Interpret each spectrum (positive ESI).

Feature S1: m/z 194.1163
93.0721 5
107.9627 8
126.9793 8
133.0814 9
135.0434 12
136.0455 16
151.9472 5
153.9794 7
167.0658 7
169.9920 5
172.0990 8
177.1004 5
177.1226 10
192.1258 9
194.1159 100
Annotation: Composition C11H16NO2+; not identified further. A better scan would help confirm this. Retention 425 s.

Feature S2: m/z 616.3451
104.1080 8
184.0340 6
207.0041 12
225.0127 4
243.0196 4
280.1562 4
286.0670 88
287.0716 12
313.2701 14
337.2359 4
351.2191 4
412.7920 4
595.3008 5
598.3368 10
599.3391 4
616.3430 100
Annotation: Likely formula C27H54NO12P ([M+H]+, ion C27H55NO12P+). Likely class: Glycerophospholipids. A better scan would help confirm this. Confidence 0.80. Retention 431 s.
Ranked candidates for C27H54NO12P [M+H]+: 0.28 CCCCCCCCCCCCCCCC(=O)OCC(O)COP(=O)(O)OCCNCC1(O)OCC(O)C(O)C1O; 0.09 CCCCCCCCCCCCCCCC(=O)OC(CO)COP(=O)(O)OCCNCC1(O)OCC(O)C(O)C1O; 0.63 something else
Annotated peaks: 207.0041 = C6H8O6P+; 243.0196 = C13H8O3P+; 286.0670 = C8H17NO8P+; 337.2359 = C20H33O4+; 598.3368 = C27H53NO11P+ (H2O lost); 616.3430 = C27H55NO12P+ (precursor)

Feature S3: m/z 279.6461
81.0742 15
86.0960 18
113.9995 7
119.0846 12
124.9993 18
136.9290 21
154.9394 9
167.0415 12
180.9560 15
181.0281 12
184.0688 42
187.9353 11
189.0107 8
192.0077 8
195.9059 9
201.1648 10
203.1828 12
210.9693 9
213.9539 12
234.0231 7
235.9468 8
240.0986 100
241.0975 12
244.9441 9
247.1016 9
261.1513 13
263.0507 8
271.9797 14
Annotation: Formula: undetermined. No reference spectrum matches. Retention 428 s.

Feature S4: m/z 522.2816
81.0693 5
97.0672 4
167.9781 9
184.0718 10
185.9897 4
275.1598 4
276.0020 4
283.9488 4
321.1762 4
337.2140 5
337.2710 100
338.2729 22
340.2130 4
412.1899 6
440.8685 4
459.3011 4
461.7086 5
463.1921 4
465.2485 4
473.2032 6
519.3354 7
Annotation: Likely the lipid LPS 18:2 (C24H44NO9P, [M+H]+). Confidence 0.74. Retention 423 s.
Annotated peaks: 81.0693 = C6H9+; 184.0718 = C5H15NO4P+; 337.2710 = C21H37O3+; 340.2130 = C18H30NO5+

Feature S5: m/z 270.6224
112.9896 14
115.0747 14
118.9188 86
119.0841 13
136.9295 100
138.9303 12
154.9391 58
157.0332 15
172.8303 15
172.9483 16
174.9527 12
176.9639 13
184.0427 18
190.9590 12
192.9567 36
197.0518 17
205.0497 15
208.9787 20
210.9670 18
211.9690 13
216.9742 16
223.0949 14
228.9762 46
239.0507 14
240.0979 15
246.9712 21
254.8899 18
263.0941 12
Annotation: Likely inorganic or metal-containing ion. A better scan would help confirm this. Confidence 0.67. Retention 426 s.

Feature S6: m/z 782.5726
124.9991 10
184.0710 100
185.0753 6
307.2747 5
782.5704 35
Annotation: Tentative composition C44H81NO8P+. Likely class: Glycerophospholipids. Confidence 0.55. Retention 432 s.
Annotated peaks: 124.9991 = C2H6O4P+; 184.0710 = C9H12O4+•; 782.5704 = C44H81NO8P+ (precursor)

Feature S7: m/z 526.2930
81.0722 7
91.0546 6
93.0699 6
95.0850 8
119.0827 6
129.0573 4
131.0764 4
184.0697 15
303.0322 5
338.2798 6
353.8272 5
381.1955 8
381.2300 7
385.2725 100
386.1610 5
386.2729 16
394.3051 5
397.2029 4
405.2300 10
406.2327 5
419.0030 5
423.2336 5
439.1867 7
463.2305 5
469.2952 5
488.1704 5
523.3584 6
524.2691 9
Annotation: Tentative composition C27H45NO7P+. Likely class: Glycerophospholipids. Confidence 0.80. Retention 431 s.
Annotated peaks: 91.0546 = C7H7+; 93.0699 = C7H9+; 95.0850 = C7H11+; 385.2725 = C25H37O3+; 405.2300 = C26H31NO3+•; 439.1867 = C22H32O7P+ (C5H13N lost)

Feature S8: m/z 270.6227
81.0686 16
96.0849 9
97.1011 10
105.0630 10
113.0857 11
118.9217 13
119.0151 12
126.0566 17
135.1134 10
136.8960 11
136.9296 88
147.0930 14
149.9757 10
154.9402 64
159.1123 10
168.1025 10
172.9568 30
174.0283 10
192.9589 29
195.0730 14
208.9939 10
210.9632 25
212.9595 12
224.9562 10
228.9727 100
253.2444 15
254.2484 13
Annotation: Likely inorganic or metal-containing ion. A better scan would help confirm this. Confidence 0.76. Retention 427 s.

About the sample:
Species: Mus musculus
Instrument: maXis
Study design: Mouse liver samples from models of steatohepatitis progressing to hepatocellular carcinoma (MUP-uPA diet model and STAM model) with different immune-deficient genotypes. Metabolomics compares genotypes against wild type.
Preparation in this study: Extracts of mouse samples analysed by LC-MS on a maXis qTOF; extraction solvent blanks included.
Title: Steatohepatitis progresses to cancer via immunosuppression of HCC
